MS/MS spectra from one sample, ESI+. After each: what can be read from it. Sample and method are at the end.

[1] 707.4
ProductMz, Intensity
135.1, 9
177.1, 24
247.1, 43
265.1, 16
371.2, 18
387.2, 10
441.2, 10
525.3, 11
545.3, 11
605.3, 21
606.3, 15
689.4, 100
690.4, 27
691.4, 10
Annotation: Tentative composition C42H51N4O6+. Retention time: 293 s.

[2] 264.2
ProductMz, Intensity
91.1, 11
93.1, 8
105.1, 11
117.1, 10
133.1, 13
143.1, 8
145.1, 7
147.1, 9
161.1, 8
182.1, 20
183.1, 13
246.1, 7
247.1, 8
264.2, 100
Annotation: Tentative composition C15H22NO3+. Retention time: 163 s.
Structure candidates for C15H18O3 [M+NH4]+, most likely first: Arglabin, C=C1C(=O)OC2C1CCC1(C)OC13CC=C(C)C23: 0.14; 8-Epi-Xanthatine, C=C1C(=O)OC2CC(C)C(C=CC(C)=O)=CCC12: 0.05; none of these: 0.81

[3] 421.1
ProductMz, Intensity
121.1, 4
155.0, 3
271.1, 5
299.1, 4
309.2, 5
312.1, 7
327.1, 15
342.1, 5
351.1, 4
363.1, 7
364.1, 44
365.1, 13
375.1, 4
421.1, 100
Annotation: Likely formula C22H22O7 ([M+Na]+, ion C22H22NaO7+). This ion alone may not settle the call. Retention time: 232 s.

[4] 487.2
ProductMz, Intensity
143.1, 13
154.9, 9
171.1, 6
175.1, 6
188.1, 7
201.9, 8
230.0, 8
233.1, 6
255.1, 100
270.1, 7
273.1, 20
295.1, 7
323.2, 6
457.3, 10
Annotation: Tentative composition C28H32NaO6+. This ion alone may not settle the call. Retention time: 213 s.

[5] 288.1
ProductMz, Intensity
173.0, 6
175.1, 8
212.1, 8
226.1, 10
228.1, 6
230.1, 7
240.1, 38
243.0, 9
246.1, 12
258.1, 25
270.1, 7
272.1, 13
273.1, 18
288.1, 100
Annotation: Tentative composition C16H18NO4+. Retention time: 195 s.
Structure candidates for C16H17NO4 [M+H]+, most likely first: COc1c(O)ccc2c3c(c(=O)n(C)c12)C=CC(C)(C)O3: 0.10; 7,8-dimethoxy-2,2-dimethyl-6H-pyrano[3,2-c]quinolin-5-one, COc1ccc2c3c(c(=O)[nH]c2c1OC)C=CC(C)(C)O3: 0.05; none of these: 0.85

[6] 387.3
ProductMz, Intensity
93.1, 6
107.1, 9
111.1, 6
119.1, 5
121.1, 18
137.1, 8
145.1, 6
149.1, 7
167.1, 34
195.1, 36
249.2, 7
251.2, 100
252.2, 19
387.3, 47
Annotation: Likely formula C25H38O3 ([M+H]+, ion C25H39O3+). Retention time: 303 s.
Structure candidates for C25H38O3 [M+H]+, most likely first: CC(C)CC(CC1=CCC2CC1C2(C)C)C1C(=O)C(C)(C)C(=O)C(C)(C)C1=O: 0.15; C=CC1(CCC=C(C)C)CC(CC(C)C)C2=C(O1)C(C)(C)C(=O)C(C)(C)C2=O: 0.09; CC(C)CC1CC2(CCC3CC2C3(C)C)OC2=C1C(=O)C(C)(C)C(=O)C2(C)C: 0.08; CC(C)CC1CC2(CC3CC(C2)C3(C)C)OC2=C1C(=O)C(C)(C)C(=O)C2(C)C: 0.06; CC(C)CC1C2=C(OC3(C)C=CC(C(C)C)CC13)C(C)(C)C(=O)C(C)(C)C2=O: 0.05; none of these: 0.57

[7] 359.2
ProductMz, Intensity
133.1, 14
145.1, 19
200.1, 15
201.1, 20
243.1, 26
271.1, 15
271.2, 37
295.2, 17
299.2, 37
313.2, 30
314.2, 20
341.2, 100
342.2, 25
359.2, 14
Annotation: Tentative composition C21H27O5+. Retention time: 230 s.

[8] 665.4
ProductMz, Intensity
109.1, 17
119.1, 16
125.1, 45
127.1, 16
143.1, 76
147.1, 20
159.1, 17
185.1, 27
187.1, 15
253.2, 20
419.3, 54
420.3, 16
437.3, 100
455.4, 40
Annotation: [M+H]+ of C37H60O10; a weak lead is CC(=O)OC1CC2C3(C)CC(O)C(C4(C)CCC(C(C)(C)O)O4)C3(C)CCC23CC32CCC(OC3OCC(O)C(O)C3O)C(C)(C)C12 or something close to it. Class: Steroids and steroid derivatives. Retention time: 197 s.
Structure candidates for C37H60O10 [M+H]+, most likely first: CC(=O)OC1CC2C3(C)CC(O)C(C4(C)CCC(C(C)(C)O)O4)C3(C)CCC23CC32CCC(OC3OCC(O)C(O)C3O)C(C)(C)C12: 0.28; CC(=O)OC1CC2(C)C3CCC4C(C)(C)C(OC5OCC(O)C(O)C5O)CCC45CC35CC(O)C2(C)C1C1(C)CCC(C(C)(C)O)O1: 0.17; none of these: 0.55

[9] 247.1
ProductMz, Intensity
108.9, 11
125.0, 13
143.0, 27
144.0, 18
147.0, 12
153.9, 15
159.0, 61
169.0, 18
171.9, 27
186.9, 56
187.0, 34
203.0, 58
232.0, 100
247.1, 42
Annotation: Tentative composition C13H11O5+. Retention time: 148 s.
Structure candidates for C13H10O5 [M+H]+, most likely first: 5,6-dimethoxyfuro[2,3-h]chromen-2-one, COc1c(OC)c2occc2c2oc(=O)ccc12: 0.10; Khellinol, COc1c2occc2c(O)c2c(=O)cc(C)oc12: 0.06; 4,7-dimethoxyfuro[3,2-g]chromen-5-one, COc1cc(=O)c2c(OC)c3ccoc3cc2o1: 0.04; 9-hydroxy-5-methoxy-2-methyl-4H-furo[3,2-g]chromen-4-one, COc1c2ccoc2c(O)c2oc(C)cc(=O)c12: 0.04; none of these: 0.76

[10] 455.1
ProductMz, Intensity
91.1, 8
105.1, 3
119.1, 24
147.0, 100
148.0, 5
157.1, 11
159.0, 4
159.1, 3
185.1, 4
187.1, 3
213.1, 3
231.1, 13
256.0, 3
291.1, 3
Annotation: Tentative composition C24H23O9+. Retention time: 168 s.

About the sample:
Instrument: Maxis II HD Bruker q-TOF
Preparation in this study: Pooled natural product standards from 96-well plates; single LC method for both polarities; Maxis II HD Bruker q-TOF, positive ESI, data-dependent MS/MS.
Sample: run type: standard
Data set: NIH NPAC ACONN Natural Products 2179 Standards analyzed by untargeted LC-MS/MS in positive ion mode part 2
